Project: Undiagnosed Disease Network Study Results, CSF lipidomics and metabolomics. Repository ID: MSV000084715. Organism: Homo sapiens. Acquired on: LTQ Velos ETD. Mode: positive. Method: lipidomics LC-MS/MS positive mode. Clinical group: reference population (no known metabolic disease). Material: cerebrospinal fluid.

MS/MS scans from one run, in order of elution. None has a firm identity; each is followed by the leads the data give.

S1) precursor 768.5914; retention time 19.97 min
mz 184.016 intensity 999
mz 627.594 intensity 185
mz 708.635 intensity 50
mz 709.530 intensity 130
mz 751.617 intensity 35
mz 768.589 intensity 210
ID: Tentatively the lipid PC 36:2 (C44H84NO8P, [M+H-H2O]+). A better scan would help confirm this. (p = 0.69).
Peaks: 768.589 precursor; 184.016 C7H7NO3P+

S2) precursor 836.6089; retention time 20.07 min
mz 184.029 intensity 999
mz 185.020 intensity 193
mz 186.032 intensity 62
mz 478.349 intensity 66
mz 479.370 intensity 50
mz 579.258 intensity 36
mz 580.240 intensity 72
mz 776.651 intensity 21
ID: Tentative composition C48H85NO8P+. The selected precursor is its M+2 isotope peak. (p = 0.51)

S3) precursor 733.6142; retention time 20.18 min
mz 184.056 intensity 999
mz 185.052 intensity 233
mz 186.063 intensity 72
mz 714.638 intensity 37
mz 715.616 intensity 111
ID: Tentative composition C42H86O7P+. A better scan would help confirm this. Much of the strong signal is not assigned to this ion.

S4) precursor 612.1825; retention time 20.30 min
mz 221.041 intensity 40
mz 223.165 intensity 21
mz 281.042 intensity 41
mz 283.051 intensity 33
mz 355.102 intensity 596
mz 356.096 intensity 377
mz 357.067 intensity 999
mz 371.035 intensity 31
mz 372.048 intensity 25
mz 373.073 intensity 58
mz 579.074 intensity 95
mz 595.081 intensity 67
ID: Likely siloxane background ion. A better scan would help confirm this. (p = 0.93)

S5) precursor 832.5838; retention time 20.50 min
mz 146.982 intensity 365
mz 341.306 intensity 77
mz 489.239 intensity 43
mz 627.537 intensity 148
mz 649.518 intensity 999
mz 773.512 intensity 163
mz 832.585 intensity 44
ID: Tentatively the lipid PC 38:4 (C46H84NO8P, [M+Na]+). (p = 0.50).
Peaks: 832.585 precursor; 773.512 C43H75NaO8P+ loss of C3H9N; 627.537 C41H71O4+; 489.239 C25H39NaO6P+; 341.306 C21H41O3+; 146.982 C2H5NaO4P+

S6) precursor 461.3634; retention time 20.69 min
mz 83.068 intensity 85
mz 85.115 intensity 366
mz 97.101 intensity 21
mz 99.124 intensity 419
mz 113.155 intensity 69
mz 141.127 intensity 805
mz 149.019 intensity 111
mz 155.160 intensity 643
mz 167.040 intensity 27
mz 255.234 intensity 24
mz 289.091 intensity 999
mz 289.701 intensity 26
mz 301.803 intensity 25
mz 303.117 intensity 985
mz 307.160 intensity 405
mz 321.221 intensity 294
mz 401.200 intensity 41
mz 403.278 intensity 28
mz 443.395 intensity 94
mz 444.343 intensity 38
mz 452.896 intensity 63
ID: Composition C29H49O4+; not identified further. A better scan would help confirm this. Much of the strong signal is not assigned to this ion.

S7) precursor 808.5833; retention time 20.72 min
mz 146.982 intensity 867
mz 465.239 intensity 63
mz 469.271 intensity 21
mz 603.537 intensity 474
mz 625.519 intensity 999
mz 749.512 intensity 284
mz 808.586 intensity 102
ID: Tentative composition C44H84NNaO8P+. (p = 0.64).
Peaks: 808.586 precursor; 749.512 C41H75NaO8P+ loss of C3H9N; 603.537 C39H71O4+; 465.239 C23H39NaO6P+; 146.982 C2H5NaO4P+

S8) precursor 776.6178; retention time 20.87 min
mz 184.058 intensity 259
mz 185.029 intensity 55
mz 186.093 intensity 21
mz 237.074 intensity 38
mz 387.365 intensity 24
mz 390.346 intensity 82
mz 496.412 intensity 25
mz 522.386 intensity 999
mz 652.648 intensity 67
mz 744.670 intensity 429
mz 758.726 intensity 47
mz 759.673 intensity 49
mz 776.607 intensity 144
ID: Tentative composition C43H87NO8P+. A better scan would help confirm this. Much of the strong signal is not assigned to this ion.

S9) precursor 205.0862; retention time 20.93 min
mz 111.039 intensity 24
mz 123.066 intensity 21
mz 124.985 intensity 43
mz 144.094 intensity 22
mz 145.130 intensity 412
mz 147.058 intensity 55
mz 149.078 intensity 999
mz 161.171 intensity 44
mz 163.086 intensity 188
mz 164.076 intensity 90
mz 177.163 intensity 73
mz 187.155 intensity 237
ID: Tentative composition C12H13O3+. A better scan would help confirm this. Much of the strong signal is not assigned to this ion.

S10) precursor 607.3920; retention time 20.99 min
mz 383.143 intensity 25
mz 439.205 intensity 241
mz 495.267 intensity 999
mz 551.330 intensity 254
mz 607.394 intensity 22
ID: Ion C38H56O4P+, likely [M+H]+ of C38H55O4P; structure open. (p = 0.88).
Structure candidates for C38H55O4P [M+H]+, most likely first: CC(C)(C)c1ccc(OP(=O)(Oc2ccc(C(C)(C)C)cc2C(C)(C)C)Oc2ccc(C(C)(C)C)cc2C(C)(C)C)cc1 (in silico) (0.16); (2-tert-butylphenyl) bis(2,4-ditert-butylphenyl) phosphate, CC(C)(C)c1ccc(OP(=O)(Oc2ccccc2C(C)(C)C)Oc2ccc(C(C)(C)C)cc2C(C)(C)C)c(C(C)(C)C)c1 (0.04); something else (0.80)
Peaks: 607.394 precursor; 551.330 C34H48O4P+ loss of C4H8; 495.267 C30H40O4P+; 439.205 C26H32O4P+

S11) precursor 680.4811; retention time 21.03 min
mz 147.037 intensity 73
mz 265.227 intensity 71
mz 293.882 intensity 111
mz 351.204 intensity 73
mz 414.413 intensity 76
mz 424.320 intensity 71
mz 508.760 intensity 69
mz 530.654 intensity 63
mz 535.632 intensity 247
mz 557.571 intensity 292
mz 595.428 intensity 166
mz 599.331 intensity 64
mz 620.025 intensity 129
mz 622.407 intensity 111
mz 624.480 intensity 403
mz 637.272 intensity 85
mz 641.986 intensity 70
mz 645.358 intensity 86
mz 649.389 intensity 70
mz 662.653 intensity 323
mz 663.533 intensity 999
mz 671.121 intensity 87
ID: Tentative composition C42H67NO4P+. Another ion of the same compound would help confirm this.

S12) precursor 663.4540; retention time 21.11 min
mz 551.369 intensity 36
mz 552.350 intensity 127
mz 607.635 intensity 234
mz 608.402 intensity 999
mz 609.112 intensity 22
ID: Tentative composition C42H64O4P+. A better scan would help confirm this. (p = 0.87).
Structure candidates for C42H63O4P [M+H]+, most likely first: Tris(2,4-di-tert-butylphenyl)phosphate, CC(C)(C)c1ccc(OP(=O)(Oc2ccc(C(C)(C)C)cc2C(C)(C)C)Oc2ccc(C(C)(C)C)cc2C(C)(C)C)c(C(C)(C)C)c1 (0.33); something else (0.67)
Peaks: 608.402 C38H57O4P+•

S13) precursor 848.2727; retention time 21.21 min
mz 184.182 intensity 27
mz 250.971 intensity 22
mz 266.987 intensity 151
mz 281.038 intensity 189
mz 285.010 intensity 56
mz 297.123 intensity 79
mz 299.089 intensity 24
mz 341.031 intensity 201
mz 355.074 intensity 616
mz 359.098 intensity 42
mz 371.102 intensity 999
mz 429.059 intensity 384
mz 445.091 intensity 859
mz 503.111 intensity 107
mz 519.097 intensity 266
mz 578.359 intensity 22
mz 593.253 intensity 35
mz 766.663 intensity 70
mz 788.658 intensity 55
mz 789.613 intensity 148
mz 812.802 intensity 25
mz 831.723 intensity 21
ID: Likely siloxane background ion. A better scan would help confirm this. (p = 0.93)

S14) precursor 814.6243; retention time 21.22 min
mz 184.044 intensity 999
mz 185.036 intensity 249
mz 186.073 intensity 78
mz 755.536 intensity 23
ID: Tentative composition C46H87NO8P+. The selected precursor is its M+2 isotope peak. (p = 0.60)

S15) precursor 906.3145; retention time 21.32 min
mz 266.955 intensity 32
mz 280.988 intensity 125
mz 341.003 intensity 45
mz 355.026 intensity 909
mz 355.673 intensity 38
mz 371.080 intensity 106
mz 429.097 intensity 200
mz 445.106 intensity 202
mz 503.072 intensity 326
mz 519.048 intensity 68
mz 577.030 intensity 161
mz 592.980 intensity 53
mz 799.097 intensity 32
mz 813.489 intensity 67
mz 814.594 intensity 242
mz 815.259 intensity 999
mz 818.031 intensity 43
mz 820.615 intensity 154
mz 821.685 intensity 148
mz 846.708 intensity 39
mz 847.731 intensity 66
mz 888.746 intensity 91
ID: Likely siloxane background ion. A better scan would help confirm this. (p = 0.93)
